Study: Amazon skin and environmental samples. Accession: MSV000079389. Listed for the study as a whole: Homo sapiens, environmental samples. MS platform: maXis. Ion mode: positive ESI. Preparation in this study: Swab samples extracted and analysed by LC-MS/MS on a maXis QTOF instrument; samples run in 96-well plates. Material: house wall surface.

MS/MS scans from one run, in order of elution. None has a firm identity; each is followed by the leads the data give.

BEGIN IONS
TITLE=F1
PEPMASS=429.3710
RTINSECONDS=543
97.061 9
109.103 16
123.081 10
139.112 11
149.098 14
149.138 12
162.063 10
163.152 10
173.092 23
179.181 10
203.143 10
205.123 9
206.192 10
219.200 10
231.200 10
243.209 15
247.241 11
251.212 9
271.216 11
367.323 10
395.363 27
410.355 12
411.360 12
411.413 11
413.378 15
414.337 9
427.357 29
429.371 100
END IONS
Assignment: Ion formula probably C29H49O2+. A better scan would help confirm this.

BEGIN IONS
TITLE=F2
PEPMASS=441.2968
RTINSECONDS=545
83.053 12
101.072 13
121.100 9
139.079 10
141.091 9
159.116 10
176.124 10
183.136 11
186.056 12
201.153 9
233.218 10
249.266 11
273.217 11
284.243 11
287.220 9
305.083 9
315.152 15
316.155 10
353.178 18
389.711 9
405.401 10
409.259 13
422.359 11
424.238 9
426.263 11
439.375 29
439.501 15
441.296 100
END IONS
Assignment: Ion formula probably C26H42NaO4+. A better scan would help confirm this. Much of the strong signal is not assigned to this ion.

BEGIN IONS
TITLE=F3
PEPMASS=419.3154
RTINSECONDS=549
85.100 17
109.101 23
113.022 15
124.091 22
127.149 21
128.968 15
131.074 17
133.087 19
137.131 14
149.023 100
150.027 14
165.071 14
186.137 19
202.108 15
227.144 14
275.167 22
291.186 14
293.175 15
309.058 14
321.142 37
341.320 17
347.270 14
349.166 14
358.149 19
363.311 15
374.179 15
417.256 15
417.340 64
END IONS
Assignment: Ion formula probably C26H43O4+. Much of the strong signal is not assigned to this ion.

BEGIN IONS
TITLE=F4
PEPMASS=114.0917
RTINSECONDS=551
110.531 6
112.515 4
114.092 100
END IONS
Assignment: Ion formula probably C6H12NO+. A better scan would help confirm this.

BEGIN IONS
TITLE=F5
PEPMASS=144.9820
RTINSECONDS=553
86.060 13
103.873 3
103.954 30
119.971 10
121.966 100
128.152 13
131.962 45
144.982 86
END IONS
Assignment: Reads as inorganic or metal-containing ion. Estimated probability 0.80.

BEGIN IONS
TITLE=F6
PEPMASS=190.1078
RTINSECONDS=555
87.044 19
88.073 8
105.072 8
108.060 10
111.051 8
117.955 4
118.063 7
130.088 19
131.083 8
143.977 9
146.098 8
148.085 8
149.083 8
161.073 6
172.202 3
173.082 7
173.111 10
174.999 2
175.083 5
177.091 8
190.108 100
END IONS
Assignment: Ion formula probably C8H16NO4+.

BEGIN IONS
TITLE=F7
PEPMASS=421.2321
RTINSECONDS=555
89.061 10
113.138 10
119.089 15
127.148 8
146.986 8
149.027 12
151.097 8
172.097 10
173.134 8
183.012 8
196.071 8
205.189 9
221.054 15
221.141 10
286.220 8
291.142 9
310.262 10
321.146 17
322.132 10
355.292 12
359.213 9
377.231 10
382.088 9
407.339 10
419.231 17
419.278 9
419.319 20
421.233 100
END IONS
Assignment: Ion formula probably C18H39NaO7P+. A better scan would help confirm this.

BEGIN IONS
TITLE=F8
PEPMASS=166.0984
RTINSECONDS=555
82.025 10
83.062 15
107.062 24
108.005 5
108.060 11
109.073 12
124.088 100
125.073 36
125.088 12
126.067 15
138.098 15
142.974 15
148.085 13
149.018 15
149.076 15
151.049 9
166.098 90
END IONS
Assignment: Ion formula C8H12N3O+; adduct and structure open. A better scan would help confirm this.

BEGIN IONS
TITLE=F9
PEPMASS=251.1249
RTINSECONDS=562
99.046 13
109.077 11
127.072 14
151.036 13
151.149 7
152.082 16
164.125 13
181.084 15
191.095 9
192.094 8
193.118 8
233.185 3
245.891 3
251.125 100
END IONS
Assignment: Ion formula probably C12H20NaO4+. A better scan would help confirm this.

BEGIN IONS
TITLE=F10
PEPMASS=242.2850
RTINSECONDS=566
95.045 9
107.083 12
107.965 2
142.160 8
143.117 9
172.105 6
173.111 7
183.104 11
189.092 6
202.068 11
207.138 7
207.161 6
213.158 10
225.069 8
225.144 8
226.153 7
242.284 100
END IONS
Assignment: Ion formula probably C16H36N+.

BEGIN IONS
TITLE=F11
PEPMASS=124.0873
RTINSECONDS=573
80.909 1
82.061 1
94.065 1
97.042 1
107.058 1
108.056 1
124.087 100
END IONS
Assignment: Ion C6H10N3+, likely [M+H]+ of C6H9N3; structure open.

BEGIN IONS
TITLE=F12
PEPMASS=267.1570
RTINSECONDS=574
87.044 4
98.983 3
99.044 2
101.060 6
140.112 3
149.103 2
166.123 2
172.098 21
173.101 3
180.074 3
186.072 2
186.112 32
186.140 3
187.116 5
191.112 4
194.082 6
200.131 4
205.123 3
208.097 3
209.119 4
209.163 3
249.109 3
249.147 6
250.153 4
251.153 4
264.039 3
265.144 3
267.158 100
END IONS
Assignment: Ion formula probably C13H24NaO4+. This spectrum alone may not be enough to confirm it.

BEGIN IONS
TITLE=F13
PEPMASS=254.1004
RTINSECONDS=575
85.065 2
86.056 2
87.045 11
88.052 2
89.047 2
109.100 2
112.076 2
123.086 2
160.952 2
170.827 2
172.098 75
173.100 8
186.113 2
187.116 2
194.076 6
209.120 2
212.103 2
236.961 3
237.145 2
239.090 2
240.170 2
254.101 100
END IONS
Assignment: [M+Na]+ of C10H17NO5; best candidate, uncertain: 2-[acetyl(2-acetyloxyethyl)amino]ethyl acetate, CC(=O)OCCN(CCOC(C)=O)C(C)=O. Estimated probability 0.61.
Peak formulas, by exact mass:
87.045: C4H7O2+
172.098: C8H14NO3+ (loss of C2H3NaO2)
254.101: C10H17NNaO5+ (precursor)
Possible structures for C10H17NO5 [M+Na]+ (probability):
2-[acetyl(2-acetyloxyethyl)amino]ethyl acetate, CC(=O)OCCN(CCOC(C)=O)C(C)=O, p=0.61
not listed, p=0.39

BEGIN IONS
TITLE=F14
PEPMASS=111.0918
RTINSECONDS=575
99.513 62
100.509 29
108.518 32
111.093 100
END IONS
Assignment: Ion formula probably C6H11N2+. A better scan would help confirm this.

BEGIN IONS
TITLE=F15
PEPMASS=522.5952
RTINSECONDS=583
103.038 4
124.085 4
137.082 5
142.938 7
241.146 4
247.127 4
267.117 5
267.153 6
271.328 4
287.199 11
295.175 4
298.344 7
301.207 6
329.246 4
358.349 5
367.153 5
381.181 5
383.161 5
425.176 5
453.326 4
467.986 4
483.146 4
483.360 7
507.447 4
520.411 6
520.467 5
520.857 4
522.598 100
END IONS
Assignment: Ion formula probably C36H76N+. A better scan would help confirm this.

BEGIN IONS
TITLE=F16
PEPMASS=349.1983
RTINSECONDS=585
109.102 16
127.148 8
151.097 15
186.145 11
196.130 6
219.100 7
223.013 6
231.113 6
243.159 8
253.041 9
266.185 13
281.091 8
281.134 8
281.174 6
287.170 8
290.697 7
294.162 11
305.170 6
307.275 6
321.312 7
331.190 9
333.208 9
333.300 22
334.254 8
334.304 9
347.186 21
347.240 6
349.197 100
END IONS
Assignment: Losses from the precursor: C5H8 to 281.134. Low-mass fragments fit 127.148 C9H19+.

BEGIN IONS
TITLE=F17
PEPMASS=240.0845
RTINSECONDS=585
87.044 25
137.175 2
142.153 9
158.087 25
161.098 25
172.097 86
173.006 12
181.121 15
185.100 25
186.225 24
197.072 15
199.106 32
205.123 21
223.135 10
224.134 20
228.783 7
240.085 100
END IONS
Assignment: Ion formula probably C9H15NNaO5+. Another ion of the same compound would help confirm this.

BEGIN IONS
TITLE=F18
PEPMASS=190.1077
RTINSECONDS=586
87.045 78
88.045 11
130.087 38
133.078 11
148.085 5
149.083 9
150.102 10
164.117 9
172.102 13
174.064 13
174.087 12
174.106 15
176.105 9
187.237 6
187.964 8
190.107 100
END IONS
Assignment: Ion formula probably C8H16NO4+. Estimated probability 0.86.
Peak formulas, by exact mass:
87.045: C4H7O2+
130.087: C6H12NO2+ (loss of C2H4O2)
190.107: C8H16NO4+ (precursor)

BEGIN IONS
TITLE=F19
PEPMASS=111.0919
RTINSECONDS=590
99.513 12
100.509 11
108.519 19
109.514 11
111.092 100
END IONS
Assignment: Ion formula C6H11N2+; adduct and structure open. A better scan would help confirm this.
